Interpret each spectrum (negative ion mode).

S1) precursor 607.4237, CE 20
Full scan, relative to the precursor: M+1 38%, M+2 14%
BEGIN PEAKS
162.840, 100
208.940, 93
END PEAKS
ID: Best ion formula, uncertain: C35H59O8-. A better scan would help confirm this. Some main peaks are unassigned, so the spectrum may be mixed. Retention 195 s.

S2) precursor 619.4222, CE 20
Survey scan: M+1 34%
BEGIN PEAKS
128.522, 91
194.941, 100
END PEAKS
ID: The ion is C36H59O8-. A better scan would help confirm this. Some main peaks are unassigned, so the spectrum may be mixed. Retention 197 s.

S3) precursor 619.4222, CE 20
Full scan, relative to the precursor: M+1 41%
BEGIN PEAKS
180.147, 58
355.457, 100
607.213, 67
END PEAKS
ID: Best ion formula, uncertain: C36H59O8-. A better scan would help confirm this. Some main peaks are unassigned, so the spectrum may be mixed. Retention 197 s.

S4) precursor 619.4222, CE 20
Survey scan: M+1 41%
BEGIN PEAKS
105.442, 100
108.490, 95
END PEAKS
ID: Best ion formula, uncertain: C36H59O8-. A better scan would help confirm this. Some main peaks are unassigned, so the spectrum may be mixed. Retention 198 s.

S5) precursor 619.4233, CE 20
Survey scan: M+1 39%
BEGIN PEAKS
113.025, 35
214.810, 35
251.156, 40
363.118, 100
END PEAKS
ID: Best ion formula, uncertain: C36H59O8-. A better scan would help confirm this. Some main peaks are unassigned, so the spectrum may be mixed. Retention 200 s.

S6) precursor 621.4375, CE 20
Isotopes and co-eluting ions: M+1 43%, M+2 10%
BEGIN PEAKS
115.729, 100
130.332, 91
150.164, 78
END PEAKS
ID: The ion is C36H61O8-. A better scan would help confirm this. Some main peaks are unassigned, so the spectrum may be mixed. Retention 202 s.

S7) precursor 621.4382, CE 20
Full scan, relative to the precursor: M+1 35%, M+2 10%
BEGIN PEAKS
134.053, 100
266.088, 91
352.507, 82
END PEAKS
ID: Best ion formula, uncertain: C36H61O8-. A better scan would help confirm this. Some main peaks are unassigned, so the spectrum may be mixed. Retention 204 s.

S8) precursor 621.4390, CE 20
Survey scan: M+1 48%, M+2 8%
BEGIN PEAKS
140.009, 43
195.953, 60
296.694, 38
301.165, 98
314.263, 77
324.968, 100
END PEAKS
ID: The ion is C36H61O8-. A better scan would help confirm this. Some main peaks are unassigned, so the spectrum may be mixed. Retention 206 s.

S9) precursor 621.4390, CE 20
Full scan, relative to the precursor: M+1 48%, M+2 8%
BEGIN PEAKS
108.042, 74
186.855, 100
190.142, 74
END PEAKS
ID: The ion is C36H61O8-. A better scan would help confirm this. Some main peaks are unassigned, so the spectrum may be mixed. Retention 207 s.

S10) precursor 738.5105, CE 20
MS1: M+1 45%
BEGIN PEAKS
152.996, 3
153.004, 2
279.195, 1
279.233, 100 (C18H31O2-)
280.237, 19
281.353, 1
458.264, 3
476.285, 2
568.414, 2
738.509, 26 (C41H73NO8P- precursor)
END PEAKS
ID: C41H73NO8P-; most likely C41H74NO8P as [M-H]-. No structure assigned. Class: Glycerophospholipids. Retention 208 s.

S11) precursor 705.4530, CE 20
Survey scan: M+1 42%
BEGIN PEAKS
110.979, 1
167.014, 2
185.020, 3
251.935, 2
275.194, 1
277.216, 100 (C18H29O2-)
278.225, 18 (C18H30O2-•)
279.216, 6 (C14H31O5-)
279.235, 1
445.183, 2
445.234, 7 (C22H38O7P-)
447.248, 1
END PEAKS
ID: Likely CCC=CCC=CCC=CCCCCCCCC(=O)OCC(COP(=O)(O)OC)OC(=O)CCCCCCCC=CCC=CCC=CCC or a close isomer (C40H67O8P, [M-H]-). Class: Glycerophospholipids. Retention 209 s.
Chance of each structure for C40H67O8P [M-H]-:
- 73% CCC=CCC=CCC=CCCCCCCCC(=O)OCC(COP(=O)(O)OC)OC(=O)CCCCCCCC=CCC=CCC=CCC
- 4% CCC=CCC=CCC=CCC=CCCCCCCC(=O)OC(COC(=O)CCCCCCCC=CCC=CCCC)COP(=O)(O)OC
- 23% not listed

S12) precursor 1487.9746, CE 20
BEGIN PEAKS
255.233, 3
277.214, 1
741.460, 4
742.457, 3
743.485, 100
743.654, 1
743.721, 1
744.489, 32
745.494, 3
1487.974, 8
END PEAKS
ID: The ion is C80H145O20P2-. Another ion of the same compound would help confirm this. Some main peaks are unassigned, so the spectrum may be mixed. Retention 217 s.

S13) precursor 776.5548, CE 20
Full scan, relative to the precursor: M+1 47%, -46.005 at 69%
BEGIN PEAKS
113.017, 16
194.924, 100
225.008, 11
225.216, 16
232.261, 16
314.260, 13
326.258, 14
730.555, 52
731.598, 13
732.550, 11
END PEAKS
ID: Best ion formula, uncertain: C41H78NO12-. Some main peaks are unassigned, so the spectrum may be mixed. Retention 220 s.

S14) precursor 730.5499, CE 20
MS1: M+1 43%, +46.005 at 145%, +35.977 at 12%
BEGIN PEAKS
101.025, 20 (C4H5O3-)
113.023, 11
119.034, 8 (C4H7O4-)
131.037, 9 (C8H5NO-•)
161.044, 4 (C6H9O5-)
179.055, 20 (C6H11O6-)
225.220, 17 (C15H29O-)
226.225, 8
271.231, 15 (C19H29N-•)
296.266, 3
314.258, 6
326.273, 74
327.278, 10
328.274, 3
550.493, 8
551.479, 5 (C38H63O2-)
568.502, 26
730.547, 100 (C40H76NO10- precursor)
END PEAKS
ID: Best ion formula, uncertain: C40H76NO10-. Another ion of the same compound would help confirm this. Retention 220 s.

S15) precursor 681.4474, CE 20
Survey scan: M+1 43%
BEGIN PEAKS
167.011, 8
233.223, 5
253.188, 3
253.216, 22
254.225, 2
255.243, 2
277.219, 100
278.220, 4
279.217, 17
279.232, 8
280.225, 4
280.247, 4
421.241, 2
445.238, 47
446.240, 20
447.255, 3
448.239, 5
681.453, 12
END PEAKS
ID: The ion is C38H66O8P-. A better scan would help confirm this. Retention 224 s.

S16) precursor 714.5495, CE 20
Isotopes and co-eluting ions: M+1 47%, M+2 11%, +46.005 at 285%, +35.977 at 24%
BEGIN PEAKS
101.024, 38 (C4H5O3-)
113.023, 8 (C5H5O3-)
119.033, 12
119.039, 5
143.033, 6 (C6H7O4-)
149.045, 5 (C5H9O5-)
161.043, 8
179.057, 8 (C9H9NO3-•)
225.222, 10 (C15H29O-)
225.238, 6
253.212, 4
279.247, 4
280.270, 8
534.485, 39 (C34H64NO3-)
535.489, 18
552.504, 43
553.509, 12
714.555, 100
END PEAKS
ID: The ion is C40H76NO9-. Retention 234 s.

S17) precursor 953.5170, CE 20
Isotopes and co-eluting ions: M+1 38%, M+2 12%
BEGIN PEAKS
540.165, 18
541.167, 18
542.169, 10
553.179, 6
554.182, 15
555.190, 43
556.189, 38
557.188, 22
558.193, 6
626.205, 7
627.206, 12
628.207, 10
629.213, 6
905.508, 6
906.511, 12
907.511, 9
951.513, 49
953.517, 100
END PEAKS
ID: Losses from the precursor: CH2O2 to 907.511, CH4S to 905.508. Retention 268 s.

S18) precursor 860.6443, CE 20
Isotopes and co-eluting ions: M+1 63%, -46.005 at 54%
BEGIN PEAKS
101.022, 6
113.019, 5
136.163, 4
179.055, 14 (C6H11O6-)
309.319, 10
355.311, 4
410.375, 28
601.132, 5
652.574, 9
679.484, 8
814.637, 100 (C46H88NO10- loss of CH2O2)
815.638, 57
815.712, 7
816.650, 11 (C46H90NO10- loss of CO2)
817.639, 4
840.587, 4
850.628, 8
852.639, 6
END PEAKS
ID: The ion is C47H90NO12-. A better scan would help confirm this. Retention 288 s.

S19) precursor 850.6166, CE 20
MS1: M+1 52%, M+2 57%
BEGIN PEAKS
101.026, 10
113.026, 5
119.035, 14 (C4H7O4-)
161.044, 4
179.054, 10 (C6H11O6-)
179.068, 19
254.222, 3
355.318, 8 (C22H43O3-)
410.369, 35
411.367, 15
476.334, 2
601.847, 5
652.592, 11
814.554, 4
814.640, 100 (C46H88NO10- loss of HCl)
815.643, 43
816.632, 12
850.613, 69 (C46H89ClNO10- precursor)
END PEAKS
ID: [M+Cl]- of HexCer 40:1;O4, C46H89NO10. A better scan would help confirm this. Retention 291 s.

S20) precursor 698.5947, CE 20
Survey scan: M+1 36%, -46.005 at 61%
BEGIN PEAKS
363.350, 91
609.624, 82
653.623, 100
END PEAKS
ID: The ion is C41H80NO7-. Another ion of the same compound would help confirm this. Some main peaks are unassigned, so the spectrum may be mixed. Retention 310 s.

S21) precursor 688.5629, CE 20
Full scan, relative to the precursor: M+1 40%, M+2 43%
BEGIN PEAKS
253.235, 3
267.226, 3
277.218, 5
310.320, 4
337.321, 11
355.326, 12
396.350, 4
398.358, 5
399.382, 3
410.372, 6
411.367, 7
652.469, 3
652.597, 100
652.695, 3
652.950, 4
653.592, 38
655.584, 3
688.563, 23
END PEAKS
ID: Best ion formula, uncertain: C40H79ClNO5-. Another ion of the same compound would help confirm this. Some main peaks are unassigned, so the spectrum may be mixed. Retention 310 s.

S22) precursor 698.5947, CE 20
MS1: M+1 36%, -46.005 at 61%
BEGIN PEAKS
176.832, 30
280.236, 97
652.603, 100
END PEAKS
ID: The ion is C41H80NO7-. Another ion of the same compound would help confirm this. Some main peaks are unassigned, so the spectrum may be mixed. Retention 310 s.

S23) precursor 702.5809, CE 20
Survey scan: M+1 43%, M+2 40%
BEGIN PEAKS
265.215, 6 (C17H29O2-)
323.339, 28
351.320, 3
368.339, 7
368.359, 3
369.327, 9 (C24H46Cl-)
369.349, 9 (C27H45-)
370.338, 6
395.361, 2
412.368, 5 (C26H51ClN-)
413.380, 7
425.363, 2
649.594, 9
666.603, 100 (C41H80NO5- loss of HCl)
667.615, 30
668.608, 9
669.637, 3
702.572, 9 (C41H81ClNO5- precursor)
END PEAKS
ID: A weak lead: Cer 41:1;O4, C41H81NO5, [M+Cl]-. Another ion of the same compound would help confirm this. Retention 325 s.

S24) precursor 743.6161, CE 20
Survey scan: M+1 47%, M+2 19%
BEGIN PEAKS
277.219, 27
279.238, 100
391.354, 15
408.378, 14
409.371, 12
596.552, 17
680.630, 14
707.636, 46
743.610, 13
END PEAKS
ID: Best ion formula, uncertain: C47H83O6-. A better scan would help confirm this. Some main peaks are unassigned, so the spectrum may be mixed. Retention 339 s.

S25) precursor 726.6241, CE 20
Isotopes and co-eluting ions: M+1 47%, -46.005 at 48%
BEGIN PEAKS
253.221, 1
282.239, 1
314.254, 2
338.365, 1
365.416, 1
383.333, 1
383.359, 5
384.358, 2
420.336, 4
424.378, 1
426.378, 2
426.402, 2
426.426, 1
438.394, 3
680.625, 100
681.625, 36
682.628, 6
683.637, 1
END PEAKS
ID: The ion is C43H84NO7-. Retention 340 s.

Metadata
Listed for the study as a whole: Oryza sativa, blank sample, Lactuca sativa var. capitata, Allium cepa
Mass spectrometer: Waters Xevo G2 Q-Tof
Sample: organism: Lactuca sativa var. capitata; growth med: soil (promix and vermiculite); tissue: leaf, stem
Study: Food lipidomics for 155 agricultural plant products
